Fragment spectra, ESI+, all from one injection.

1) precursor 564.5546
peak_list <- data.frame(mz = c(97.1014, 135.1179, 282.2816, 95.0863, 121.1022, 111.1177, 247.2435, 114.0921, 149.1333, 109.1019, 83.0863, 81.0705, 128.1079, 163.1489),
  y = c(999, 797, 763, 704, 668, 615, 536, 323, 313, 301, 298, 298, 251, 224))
The ion is C36H71N2O2+. The selected precursor is its M+1 isotope peak. RT 718 s.

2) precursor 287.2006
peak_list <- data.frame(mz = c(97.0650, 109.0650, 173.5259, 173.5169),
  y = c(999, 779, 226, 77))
Fragments: 109.0650 C7H9O+, 97.0650 C6H9O+. Tentatively 4-Androstene-3,17-dione, CC12CCC3C(CCC4=CC(=O)CCC43C)C1CCC2=O or a related isomer (C19H26O2, [M+H]+). RT 722 s.
Candidates, with the chance of each: 4-Androstene-3,17-dione, CC12CCC3C(CCC4=CC(=O)CCC43C)C1CCC2=O as [M+H]+ (0.48); 15-Hydroxytestosterone, CC12CCC(=O)C=C1CCC1C2CCC2(C)C(O)CC(O)C12 as [M+H-H2O]+ (0.07); CC1C(=O)CCC2C1CC1C2CCC2=CC(=O)CCC21C as [M+H]+ (0.06); something else (0.39)

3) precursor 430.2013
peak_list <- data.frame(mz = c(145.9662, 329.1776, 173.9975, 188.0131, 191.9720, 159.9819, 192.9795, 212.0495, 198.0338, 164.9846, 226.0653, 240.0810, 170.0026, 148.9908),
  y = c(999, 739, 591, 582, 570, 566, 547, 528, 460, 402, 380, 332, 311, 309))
Unknown. RT 722 s.

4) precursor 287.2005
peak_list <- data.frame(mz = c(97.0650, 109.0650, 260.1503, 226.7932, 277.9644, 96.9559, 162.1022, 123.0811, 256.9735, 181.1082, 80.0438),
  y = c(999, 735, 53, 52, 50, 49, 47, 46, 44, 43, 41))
Fragments: 109.0650 C7H9O+, 97.0650 C6H9O+. Tentatively 4-Androstene-3,17-dione, CC12CCC3C(CCC4=CC(=O)CCC43C)C1CCC2=O or a related isomer (C19H26O2, [M+H]+). RT 773 s.
Candidates for C19H26O2 [M+H]+, with the chance of each: 4-Androstene-3,17-dione, CC12CCC3C(CCC4=CC(=O)CCC43C)C1CCC2=O (0.30); CC1C(=O)CCC2C1CC1C2CCC2=CC(=O)CCC21C (0.04); something else (0.66)

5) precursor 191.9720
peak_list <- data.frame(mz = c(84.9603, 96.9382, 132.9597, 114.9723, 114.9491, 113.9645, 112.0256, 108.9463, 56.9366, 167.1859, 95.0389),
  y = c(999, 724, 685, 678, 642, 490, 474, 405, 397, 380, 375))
Likely inorganic or metal-containing ion. RT 734 s.

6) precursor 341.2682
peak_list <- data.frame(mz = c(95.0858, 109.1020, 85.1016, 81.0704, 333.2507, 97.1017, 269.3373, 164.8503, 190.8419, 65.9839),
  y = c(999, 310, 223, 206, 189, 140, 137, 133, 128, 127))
Main product ions: 109.1020 C8H13+, 95.0858 C7H11+, 85.1016 C6H13+, 81.0704 C6H9+. Tentative composition C20H37O4+. RT 716 s.

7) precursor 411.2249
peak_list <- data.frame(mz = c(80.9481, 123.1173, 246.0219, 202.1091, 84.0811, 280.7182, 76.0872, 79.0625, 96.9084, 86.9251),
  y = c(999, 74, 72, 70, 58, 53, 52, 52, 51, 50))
Small ions: 123.1173 C9H15+, 84.0811 C5H10N+, 76.0872 C2H10N3+. RT 729 s.

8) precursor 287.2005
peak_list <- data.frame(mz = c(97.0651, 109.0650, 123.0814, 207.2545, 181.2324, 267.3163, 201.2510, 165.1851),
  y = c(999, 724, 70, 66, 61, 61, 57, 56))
Peaks explained: 123.0814 C8H11O+, 109.0650 C7H9O+, 97.0651 C6H9O+. Tentatively 4-Androstene-3,17-dione, CC12CCC3C(CCC4=CC(=O)CCC43C)C1CCC2=O or a related isomer (C19H26O2, [M+H]+). RT 816 s.
Candidates for C19H26O2 [M+H]+, with the chance of each: 4-Androstene-3,17-dione, CC12CCC3C(CCC4=CC(=O)CCC43C)C1CCC2=O (0.31); CC1C(=O)CCC2C1CC1C2CCC2=CC(=O)CCC21C (0.04); something else (0.65)

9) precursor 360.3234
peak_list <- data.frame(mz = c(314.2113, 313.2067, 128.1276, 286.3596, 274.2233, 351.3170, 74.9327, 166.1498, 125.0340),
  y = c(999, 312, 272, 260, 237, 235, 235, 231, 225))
The ion is C22H43NNaO+. Another ion of the same compound would help confirm this. Much of the strong signal is not assigned to this ion. RT 712 s.

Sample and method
Mass spectrometer: Thermo Fusion
Run type: standard
Material: metabolite standards
Study: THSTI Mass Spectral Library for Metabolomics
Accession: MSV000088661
